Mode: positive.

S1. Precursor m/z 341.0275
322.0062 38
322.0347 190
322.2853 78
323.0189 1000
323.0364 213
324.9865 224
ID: Unknown. Retention 1559 s.

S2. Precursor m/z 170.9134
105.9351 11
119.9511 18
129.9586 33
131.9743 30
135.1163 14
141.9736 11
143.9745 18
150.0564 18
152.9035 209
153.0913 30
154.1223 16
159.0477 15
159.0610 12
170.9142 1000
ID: Likely inorganic or metal-containing ion. This scan alone may not settle the call. Estimated probability 0.78. Retention 1574 s.

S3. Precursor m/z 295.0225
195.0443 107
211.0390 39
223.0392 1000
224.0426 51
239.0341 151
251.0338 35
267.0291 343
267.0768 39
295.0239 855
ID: No annotation. Retention 1570 s.

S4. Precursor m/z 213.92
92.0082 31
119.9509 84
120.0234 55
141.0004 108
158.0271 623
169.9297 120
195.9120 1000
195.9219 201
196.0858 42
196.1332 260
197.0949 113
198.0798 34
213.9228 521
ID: Likely inorganic or metal-containing ion. Estimated probability 0.80. Retention 1604 s.

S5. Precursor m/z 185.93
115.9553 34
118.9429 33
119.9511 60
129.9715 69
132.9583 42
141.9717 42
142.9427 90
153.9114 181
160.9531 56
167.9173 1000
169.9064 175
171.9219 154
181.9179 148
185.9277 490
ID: Likely inorganic or metal-containing ion. Estimated probability 0.80. Retention 1547 s.

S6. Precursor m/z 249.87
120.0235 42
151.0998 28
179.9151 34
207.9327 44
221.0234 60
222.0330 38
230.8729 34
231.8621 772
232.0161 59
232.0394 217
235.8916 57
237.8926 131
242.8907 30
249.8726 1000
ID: Likely inorganic or metal-containing ion. Estimated probability 0.80. Retention 1610 s.

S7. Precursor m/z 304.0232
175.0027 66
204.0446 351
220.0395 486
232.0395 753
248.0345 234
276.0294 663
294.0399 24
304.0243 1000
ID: Likely metal adduct ion. Estimated probability 0.57. Retention 1594 s.

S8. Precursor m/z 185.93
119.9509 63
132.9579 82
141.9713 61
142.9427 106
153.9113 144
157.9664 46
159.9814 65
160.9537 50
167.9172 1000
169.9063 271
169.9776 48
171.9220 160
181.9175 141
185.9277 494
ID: Likely inorganic or metal-containing ion. Estimated probability 0.80. Retention 1615 s.

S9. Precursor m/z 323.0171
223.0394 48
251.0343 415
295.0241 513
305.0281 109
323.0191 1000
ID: Not annotated. Retention 1558 s.

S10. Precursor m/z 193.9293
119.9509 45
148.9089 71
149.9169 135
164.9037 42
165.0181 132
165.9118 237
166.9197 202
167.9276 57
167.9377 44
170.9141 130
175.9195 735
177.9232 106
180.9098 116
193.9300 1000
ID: Likely inorganic or metal-containing ion. Estimated probability 0.80. Retention 1628 s.

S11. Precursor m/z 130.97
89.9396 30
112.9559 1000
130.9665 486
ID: Likely inorganic or metal-containing ion. Estimated probability 0.80. Retention 1633 s.

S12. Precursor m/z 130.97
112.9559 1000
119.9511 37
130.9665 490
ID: Likely inorganic or metal-containing ion. Estimated probability 0.80. Retention 1568 s.

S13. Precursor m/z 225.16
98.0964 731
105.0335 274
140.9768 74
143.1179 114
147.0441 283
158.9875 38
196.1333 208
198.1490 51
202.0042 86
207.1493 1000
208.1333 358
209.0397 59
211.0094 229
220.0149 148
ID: Unassigned. Retention 1534 s.

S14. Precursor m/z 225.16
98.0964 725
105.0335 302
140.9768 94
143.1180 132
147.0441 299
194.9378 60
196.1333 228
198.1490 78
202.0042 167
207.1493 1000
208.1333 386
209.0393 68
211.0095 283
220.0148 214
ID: Unassigned. Retention 1604 s.

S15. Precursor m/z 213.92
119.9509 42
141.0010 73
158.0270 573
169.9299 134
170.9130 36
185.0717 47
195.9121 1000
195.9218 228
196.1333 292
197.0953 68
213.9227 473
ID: Likely inorganic or metal-containing ion. Estimated probability 0.80. Retention 1540 s.

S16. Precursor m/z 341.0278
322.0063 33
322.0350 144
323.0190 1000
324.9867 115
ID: No annotation. Retention 1622 s.

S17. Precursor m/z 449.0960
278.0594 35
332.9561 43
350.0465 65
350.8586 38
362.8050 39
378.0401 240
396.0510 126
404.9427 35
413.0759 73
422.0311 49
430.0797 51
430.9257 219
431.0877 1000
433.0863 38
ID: No annotation. Retention 1626 s.

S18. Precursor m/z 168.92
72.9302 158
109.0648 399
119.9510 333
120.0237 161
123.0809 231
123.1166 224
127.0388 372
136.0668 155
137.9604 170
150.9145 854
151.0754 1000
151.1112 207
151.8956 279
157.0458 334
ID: Not annotated. Retention 1560 s.

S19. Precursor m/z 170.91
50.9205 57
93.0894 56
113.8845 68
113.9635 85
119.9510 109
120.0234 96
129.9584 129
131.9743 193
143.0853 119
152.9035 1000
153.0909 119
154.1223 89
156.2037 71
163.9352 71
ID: Likely inorganic or metal-containing ion. Estimated probability 0.80. Retention 1638 s.

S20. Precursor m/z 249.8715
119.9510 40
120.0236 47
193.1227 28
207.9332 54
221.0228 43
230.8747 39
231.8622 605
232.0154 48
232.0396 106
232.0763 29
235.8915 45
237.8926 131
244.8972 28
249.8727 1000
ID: Likely inorganic or metal-containing ion. Estimated probability 0.80. Retention 1542 s.

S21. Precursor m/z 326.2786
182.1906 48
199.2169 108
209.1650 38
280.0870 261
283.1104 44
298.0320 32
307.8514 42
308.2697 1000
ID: No annotation. Retention 1600 s.

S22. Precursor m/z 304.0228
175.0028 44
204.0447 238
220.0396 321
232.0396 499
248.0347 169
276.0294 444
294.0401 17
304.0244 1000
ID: Likely metal adduct ion. Estimated probability 0.57. Retention 1655 s.

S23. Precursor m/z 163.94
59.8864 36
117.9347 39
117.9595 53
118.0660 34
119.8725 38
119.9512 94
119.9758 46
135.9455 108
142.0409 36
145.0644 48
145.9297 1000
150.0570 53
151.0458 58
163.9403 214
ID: Likely inorganic or metal-containing ion. Estimated probability 0.80. Retention 1634 s.

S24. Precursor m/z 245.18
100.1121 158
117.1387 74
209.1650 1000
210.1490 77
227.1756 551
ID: Not annotated. Retention 1546 s.

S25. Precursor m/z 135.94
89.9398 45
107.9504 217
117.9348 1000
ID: Likely inorganic or metal-containing ion. Estimated probability 0.80. Retention 1649 s.

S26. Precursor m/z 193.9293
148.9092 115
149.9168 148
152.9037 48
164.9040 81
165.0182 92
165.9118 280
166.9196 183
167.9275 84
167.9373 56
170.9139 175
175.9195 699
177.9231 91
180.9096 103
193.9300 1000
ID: Likely inorganic or metal-containing ion. Estimated probability 0.80. Retention 1565 s.

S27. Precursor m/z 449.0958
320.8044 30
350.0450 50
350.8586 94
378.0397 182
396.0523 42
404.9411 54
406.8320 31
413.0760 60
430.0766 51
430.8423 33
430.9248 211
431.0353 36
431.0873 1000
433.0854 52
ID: No confident match or formula. Retention 1564 s.

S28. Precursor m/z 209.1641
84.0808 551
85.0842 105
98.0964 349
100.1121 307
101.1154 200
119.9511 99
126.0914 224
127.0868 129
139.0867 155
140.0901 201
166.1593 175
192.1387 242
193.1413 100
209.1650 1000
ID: No annotation. Retention 1603 s.

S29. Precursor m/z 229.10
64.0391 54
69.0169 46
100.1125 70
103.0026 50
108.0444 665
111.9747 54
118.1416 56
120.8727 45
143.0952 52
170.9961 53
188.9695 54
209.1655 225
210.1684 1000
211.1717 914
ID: Unknown. Retention 1663 s.

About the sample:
Source given for the study: environmental samples
Instrument: LTQ Orbitrap Velos Pro
Treatment: DBNPA biocide
Time: day 0
Microcosm type: biotic
Setting: East Elk stream
Health: hydraulic fracturing unimpacted
Material: stream water
Dataset: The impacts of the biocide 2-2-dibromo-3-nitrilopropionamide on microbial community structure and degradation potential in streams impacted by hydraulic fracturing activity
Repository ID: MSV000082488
